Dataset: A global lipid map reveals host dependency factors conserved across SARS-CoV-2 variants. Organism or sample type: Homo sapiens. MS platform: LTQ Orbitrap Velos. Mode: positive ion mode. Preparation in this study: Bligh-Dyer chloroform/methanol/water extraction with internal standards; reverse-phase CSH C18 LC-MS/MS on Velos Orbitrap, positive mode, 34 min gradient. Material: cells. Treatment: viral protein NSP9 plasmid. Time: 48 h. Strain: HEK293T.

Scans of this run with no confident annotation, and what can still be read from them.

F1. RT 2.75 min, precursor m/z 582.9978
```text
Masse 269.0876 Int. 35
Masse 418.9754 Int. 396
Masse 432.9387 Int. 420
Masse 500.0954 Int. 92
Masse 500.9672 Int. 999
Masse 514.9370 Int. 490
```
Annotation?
Reads as inorganic or metal-containing ion. Estimated probability 0.65.

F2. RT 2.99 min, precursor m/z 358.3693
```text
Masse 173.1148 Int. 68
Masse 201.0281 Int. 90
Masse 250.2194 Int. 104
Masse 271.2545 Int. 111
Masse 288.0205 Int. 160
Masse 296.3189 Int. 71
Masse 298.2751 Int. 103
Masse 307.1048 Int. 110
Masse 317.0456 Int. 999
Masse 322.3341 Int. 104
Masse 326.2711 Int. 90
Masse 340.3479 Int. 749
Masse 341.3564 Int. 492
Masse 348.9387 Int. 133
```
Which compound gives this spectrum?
Ion formula probably C22H48NO2+. This scan alone may not settle the call. Some main peaks are unassigned, so the spectrum may be mixed.

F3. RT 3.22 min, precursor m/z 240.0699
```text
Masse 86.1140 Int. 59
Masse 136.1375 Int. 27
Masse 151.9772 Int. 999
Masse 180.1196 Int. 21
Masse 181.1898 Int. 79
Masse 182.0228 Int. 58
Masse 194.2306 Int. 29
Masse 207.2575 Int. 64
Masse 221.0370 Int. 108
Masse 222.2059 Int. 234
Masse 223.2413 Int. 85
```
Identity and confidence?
Ion formula probably C11H14NO3S+. This scan alone may not settle the call. Some main peaks are unassigned, so the spectrum may be mixed.

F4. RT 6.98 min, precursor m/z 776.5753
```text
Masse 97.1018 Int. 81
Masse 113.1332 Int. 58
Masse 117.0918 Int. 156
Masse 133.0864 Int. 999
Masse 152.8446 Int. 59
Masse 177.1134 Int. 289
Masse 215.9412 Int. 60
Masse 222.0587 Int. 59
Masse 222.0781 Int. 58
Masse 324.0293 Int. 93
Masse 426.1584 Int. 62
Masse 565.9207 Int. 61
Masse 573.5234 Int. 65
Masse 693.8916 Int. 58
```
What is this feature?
[M+NH4]+ of C38H78O14; a weak lead is CCCCCCCCCCCCOCCOCCOCCOCCOCCOCCOCCOCCOCCOCCOCCOCCOCCO or something close to it. Estimated probability 0.52.
Annotated peaks: m/z 97.1018 C7H13+; m/z 113.1332 C8H17+; m/z 117.0918 C6H13O2+; m/z 133.0864 C6H13O3+; m/z 177.1134 C8H17O4+
Possible structures for C38H78O14 [M+NH4]+ (probability): 0.52 CCCCCCCCCCCCOCCOCCOCCOCCOCCOCCOCCOCCOCCOCCOCCOCCOCCO; 0.48 other

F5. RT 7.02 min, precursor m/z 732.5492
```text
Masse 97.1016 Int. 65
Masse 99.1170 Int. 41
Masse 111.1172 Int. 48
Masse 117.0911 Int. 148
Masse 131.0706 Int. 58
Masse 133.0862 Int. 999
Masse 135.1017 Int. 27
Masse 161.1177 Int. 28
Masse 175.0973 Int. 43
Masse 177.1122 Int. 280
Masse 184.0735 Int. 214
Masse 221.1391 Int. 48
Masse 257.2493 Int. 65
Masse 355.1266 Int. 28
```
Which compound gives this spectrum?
[M+NH4]+ of C36H74O13; a weak lead is CCCCCCCCCCCCOCCOCCOCCOCCOCCOCCOCCOCCOCCOCCOCCOCCO or something close to it. Estimated probability 0.55.
Annotated peaks: m/z 97.1016 C7H13+; m/z 99.1170 C7H15+; m/z 111.1172 C8H15+; m/z 117.0911 C6H13O2+; m/z 131.0706 C6H11O3+; m/z 133.0862 C6H13O3+; m/z 175.0973 C8H15O4+; m/z 177.1122 C8H17O4+; m/z 184.0735 C9H12O4+•; m/z 221.1391 C10H21O5+; m/z 257.2493 C16H33O2+
Possible structures for C36H74O13 [M+NH4]+ (probability): 0.55 CCCCCCCCCCCCOCCOCCOCCOCCOCCOCCOCCOCCOCCOCCOCCOCCO; 0.45 other

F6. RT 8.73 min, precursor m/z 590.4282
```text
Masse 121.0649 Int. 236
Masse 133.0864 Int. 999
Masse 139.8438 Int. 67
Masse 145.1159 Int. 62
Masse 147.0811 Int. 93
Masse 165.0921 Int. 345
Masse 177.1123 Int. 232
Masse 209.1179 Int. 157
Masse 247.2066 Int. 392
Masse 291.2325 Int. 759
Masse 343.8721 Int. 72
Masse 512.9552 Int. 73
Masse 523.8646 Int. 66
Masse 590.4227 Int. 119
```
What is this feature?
[M+NH4]+ of C31H56O9; a weak lead is CCCCCCCCCc1ccc(OCCOCCOCCOCCOCCOCCOCCOCCO)cc1 or something close to it. Estimated probability 0.52.
Annotated peaks: m/z 121.0649 C8H9O+; m/z 147.0811 C10H11O+; m/z 165.0921 C10H13O2+; m/z 209.1179 C12H17O3+; m/z 247.2066 C17H27O+; m/z 291.2325 C19H31O2+; m/z 590.4227 C31H60NO9+ precursor
Possible structures for C31H56O9 [M+NH4]+ (probability): 0.34 CCCCCCCCCc1ccc(OCCOCCOCCOCCOCCOCCOCCOCCO)cc1; 0.04 CCC(C)CCC(CC)c1ccc(OCCOCCOCCOCCOCCOCCOCCOCCO)cc1; 0.04 CCCCCCC(C)(C)c1ccc(OCCOCCOCCOCCOCCOCCOCCOCCO)cc1; 0.03 CCCCC(CCCC)c1ccc(OCCOCCOCCOCCOCCOCCOCCOCCO)cc1; 0.55 other

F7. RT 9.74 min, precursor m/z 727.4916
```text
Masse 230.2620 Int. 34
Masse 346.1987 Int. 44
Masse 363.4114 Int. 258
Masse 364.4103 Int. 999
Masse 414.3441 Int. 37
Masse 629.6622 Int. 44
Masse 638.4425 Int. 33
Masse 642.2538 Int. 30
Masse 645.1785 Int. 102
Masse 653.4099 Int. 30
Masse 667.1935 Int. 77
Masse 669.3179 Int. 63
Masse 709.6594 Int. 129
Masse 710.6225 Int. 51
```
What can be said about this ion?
Ion formula probably C42H67N2O8+. This ion alone may not settle the call. Some main peaks are unassigned, so the spectrum may be mixed.

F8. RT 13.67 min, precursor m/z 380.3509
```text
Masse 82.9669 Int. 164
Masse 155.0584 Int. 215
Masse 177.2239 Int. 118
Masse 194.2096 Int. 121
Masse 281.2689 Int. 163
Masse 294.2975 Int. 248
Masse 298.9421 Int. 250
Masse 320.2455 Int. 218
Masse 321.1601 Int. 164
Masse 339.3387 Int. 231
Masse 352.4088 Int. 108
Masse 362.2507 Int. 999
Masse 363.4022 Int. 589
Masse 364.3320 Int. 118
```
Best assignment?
Ion formula probably C22H47NNaO2+. This ion alone may not settle the call. Some main peaks are unassigned, so the spectrum may be mixed.

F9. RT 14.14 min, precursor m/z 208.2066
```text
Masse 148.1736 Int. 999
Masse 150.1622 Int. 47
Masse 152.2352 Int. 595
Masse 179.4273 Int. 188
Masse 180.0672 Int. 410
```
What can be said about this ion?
Ion formula probably C14H26N+. Some main peaks are unassigned, so the spectrum may be mixed.

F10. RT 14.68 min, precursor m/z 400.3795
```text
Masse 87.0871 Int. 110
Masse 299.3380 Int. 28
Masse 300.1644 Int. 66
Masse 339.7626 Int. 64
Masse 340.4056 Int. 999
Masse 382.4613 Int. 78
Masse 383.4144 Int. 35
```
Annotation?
Ion formula probably C24H50NO3+. Some main peaks are unassigned, so the spectrum may be mixed.

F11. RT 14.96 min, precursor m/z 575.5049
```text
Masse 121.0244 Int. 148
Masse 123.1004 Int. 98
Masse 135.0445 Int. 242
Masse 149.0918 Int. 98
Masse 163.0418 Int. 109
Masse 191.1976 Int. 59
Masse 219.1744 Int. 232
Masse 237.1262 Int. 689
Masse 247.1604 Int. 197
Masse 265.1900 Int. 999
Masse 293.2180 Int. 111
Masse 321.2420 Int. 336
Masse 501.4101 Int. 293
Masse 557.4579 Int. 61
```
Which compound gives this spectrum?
Ion formula probably C37H67O4+. This scan alone may not settle the call. Some main peaks are unassigned, so the spectrum may be mixed.

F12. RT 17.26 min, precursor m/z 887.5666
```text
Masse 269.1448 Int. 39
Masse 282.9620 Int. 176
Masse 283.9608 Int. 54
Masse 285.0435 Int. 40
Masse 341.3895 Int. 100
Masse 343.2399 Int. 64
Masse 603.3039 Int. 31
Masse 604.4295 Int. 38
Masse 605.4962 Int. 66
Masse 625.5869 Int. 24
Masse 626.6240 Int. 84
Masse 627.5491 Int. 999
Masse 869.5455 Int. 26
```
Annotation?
Likely the lipid PI 38:4 (C47H83O13P, [M+H]+). This scan alone may not settle the call. Estimated probability 0.75.
Annotated peaks: m/z 343.2399 C19H36O3P+; m/z 627.5491 C38H76O4P+

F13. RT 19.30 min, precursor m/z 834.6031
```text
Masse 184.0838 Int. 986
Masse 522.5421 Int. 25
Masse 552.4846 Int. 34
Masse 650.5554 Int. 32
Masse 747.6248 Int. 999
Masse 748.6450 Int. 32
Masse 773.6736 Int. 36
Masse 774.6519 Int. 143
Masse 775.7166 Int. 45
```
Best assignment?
Ion formula probably C48H85NO8P+. Some main peaks are unassigned, so the spectrum may be mixed.

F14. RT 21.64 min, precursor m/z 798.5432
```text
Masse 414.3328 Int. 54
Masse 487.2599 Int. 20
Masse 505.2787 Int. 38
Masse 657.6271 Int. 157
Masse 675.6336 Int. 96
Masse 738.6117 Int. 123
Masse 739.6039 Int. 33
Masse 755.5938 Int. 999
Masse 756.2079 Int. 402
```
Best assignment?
Ion formula C45H78NNaO7P+; adduct and structure open. This scan alone may not settle the call. Some main peaks are unassigned, so the spectrum may be mixed.

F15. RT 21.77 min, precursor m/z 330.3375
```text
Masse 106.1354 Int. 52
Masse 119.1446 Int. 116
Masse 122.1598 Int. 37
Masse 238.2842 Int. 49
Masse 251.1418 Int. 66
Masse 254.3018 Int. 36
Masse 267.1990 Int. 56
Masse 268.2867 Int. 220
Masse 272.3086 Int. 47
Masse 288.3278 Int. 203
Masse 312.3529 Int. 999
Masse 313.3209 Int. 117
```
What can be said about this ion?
Ion formula probably C20H44NO2+. This scan alone may not settle the call. Some main peaks are unassigned, so the spectrum may be mixed.
